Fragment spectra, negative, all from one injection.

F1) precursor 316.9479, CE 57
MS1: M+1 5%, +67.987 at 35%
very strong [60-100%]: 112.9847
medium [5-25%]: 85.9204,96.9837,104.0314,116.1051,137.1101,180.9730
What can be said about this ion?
Likely inorganic or metal-containing ion. Confidence 0.65. RT 2.5 min.

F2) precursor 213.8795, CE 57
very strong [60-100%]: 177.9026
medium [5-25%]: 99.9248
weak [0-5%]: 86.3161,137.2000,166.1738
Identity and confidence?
Likely inorganic or metal-containing ion. This scan alone may not settle the call. Confidence 0.78. RT 2.5 min.

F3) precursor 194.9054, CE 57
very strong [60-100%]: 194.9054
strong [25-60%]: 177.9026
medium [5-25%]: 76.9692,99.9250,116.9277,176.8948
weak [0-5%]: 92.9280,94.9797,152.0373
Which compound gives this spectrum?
Likely inorganic or metal-containing ion. Confidence 0.80. RT 2.5 min.

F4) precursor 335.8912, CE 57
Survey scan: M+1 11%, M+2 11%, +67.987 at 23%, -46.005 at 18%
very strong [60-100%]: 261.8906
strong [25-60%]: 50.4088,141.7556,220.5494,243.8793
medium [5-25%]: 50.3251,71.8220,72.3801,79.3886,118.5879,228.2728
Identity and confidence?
Likely inorganic or metal-containing ion. This scan alone may not settle the call. Confidence 0.78. RT 2.5 min.

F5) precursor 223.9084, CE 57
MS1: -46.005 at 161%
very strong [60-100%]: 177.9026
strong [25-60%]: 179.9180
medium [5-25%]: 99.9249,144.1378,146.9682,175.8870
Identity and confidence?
Likely inorganic or metal-containing ion. Confidence 0.80. RT 2.5 min.

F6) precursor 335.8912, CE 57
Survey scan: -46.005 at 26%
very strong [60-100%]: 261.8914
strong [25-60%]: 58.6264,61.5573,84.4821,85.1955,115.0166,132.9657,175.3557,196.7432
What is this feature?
Likely inorganic or metal-containing ion. This scan alone may not settle the call. Confidence 0.78. RT 2.4 min.

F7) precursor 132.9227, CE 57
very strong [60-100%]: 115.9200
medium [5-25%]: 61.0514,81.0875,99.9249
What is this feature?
Likely inorganic or metal-containing ion. Confidence 0.65. RT 2.5 min.

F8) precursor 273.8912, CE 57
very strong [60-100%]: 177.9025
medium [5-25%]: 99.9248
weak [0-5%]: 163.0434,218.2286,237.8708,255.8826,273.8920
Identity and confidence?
Likely inorganic or metal-containing ion. Confidence 0.80. RT 2.5 min.

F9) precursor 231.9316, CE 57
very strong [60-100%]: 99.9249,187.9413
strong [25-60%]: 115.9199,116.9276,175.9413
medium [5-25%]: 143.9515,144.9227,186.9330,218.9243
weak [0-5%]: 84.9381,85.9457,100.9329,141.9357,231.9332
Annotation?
Likely inorganic or metal-containing ion. Confidence 0.80. RT 2.4 min.

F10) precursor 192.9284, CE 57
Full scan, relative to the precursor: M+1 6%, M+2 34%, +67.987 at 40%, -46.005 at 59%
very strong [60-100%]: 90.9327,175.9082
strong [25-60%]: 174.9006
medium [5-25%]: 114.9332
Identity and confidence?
Likely inorganic or metal-containing ion. Confidence 0.80. RT 2.5 min.

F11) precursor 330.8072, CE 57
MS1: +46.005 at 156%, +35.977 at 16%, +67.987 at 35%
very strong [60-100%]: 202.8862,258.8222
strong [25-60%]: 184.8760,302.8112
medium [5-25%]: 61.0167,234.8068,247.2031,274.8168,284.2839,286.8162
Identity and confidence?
Likely inorganic or metal-containing ion. Confidence 0.80. RT 2.4 min.

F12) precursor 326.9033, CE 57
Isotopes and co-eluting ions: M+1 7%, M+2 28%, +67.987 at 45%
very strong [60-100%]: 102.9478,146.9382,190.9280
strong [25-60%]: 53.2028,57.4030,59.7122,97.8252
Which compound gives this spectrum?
Likely inorganic or metal-containing ion. Confidence 0.80. RT 2.5 min.

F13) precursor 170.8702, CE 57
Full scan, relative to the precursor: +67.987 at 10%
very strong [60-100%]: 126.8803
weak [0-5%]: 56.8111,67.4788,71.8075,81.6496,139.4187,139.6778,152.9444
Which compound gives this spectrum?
Likely inorganic or metal-containing ion. This scan alone may not settle the call. Confidence 0.78. RT 2.4 min.

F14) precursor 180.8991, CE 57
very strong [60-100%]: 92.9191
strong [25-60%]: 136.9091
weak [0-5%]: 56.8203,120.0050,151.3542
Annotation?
Likely inorganic or metal-containing ion. This scan alone may not settle the call. Confidence 0.77. RT 2.4 min.

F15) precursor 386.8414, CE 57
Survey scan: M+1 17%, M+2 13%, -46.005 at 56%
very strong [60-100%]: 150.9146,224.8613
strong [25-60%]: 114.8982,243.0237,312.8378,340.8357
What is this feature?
Likely inorganic or metal-containing ion. Confidence 0.80. RT 2.4 min.

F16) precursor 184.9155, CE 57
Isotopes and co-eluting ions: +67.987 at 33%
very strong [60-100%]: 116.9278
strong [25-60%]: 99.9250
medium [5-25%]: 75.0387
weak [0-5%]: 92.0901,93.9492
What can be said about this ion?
Likely inorganic or metal-containing ion. Confidence 0.65. RT 2.5 min.

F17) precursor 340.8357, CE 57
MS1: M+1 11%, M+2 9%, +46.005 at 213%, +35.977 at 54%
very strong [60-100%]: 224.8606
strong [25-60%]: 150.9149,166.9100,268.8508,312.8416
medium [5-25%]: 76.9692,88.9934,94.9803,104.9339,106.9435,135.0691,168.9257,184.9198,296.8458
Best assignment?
Likely inorganic or metal-containing ion. Confidence 0.80. RT 2.4 min.

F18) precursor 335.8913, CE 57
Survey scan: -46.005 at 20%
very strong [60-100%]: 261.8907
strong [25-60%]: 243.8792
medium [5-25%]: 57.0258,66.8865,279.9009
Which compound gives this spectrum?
Likely inorganic or metal-containing ion. This scan alone may not settle the call. Confidence 0.78. RT 2.4 min.

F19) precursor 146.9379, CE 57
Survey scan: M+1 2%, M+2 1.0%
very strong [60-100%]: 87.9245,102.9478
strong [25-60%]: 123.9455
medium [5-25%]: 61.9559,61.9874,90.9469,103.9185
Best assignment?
Likely inorganic or metal-containing ion. Confidence 0.80. RT 2.4 min.

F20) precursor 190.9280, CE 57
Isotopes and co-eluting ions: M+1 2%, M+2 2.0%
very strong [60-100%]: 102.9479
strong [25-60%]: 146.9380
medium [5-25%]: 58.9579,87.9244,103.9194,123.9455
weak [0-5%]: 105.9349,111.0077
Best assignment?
Likely inorganic or metal-containing ion. Confidence 0.80. RT 2.4 min.

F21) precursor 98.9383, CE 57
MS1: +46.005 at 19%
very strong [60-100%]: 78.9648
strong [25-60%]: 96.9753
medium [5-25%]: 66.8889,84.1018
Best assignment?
Likely inorganic or metal-containing ion. Confidence 0.65. RT 2.5 min.

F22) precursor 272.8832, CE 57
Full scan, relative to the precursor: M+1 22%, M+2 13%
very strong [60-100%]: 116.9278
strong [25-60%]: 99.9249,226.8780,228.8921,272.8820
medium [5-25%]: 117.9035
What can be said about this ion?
Likely inorganic or metal-containing ion. Confidence 0.65. RT 2.5 min.

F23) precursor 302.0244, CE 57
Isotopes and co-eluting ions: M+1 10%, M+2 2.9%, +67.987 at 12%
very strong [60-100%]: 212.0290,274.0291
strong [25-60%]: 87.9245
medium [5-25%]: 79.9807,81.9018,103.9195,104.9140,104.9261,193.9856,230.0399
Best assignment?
Neutral losses: CO to 274.0291. Candidate ion formulas, none certain: C13H8N3O4S-, score 0.38. RT 2.4 min.

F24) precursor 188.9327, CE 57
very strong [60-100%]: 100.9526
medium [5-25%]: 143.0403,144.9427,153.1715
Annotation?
Likely inorganic or metal-containing ion. Confidence 0.65. RT 2.4 min.

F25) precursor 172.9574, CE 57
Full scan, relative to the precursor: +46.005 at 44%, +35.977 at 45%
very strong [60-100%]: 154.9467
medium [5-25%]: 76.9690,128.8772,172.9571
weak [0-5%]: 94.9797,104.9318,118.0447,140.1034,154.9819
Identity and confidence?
Likely inorganic or metal-containing ion. Confidence 0.80. RT 2.5 min.

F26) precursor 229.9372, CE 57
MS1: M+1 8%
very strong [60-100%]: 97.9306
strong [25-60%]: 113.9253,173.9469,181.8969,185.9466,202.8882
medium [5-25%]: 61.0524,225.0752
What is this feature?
Likely inorganic or metal-containing ion. Confidence 0.80. RT 2.5 min.

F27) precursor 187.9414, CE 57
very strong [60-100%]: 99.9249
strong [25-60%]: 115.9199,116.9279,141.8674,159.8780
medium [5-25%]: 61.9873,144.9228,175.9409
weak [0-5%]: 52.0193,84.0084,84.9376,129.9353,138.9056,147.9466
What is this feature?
Likely inorganic or metal-containing ion. Confidence 0.80. RT 2.4 min.

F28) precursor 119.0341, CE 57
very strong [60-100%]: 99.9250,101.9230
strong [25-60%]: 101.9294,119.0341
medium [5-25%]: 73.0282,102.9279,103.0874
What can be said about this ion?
Likely inorganic or metal-containing ion. Confidence 0.80. The spectrum may be mixed. RT 2.5 min.

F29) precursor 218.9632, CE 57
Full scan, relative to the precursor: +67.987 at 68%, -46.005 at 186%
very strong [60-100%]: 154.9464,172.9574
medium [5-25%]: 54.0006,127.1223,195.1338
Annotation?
Likely inorganic or metal-containing ion. Confidence 0.65. RT 2.5 min.

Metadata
MS platform: Thermo Q Exactive HF hybrid Orbitrap
Sample metadata: run type: blank
Project: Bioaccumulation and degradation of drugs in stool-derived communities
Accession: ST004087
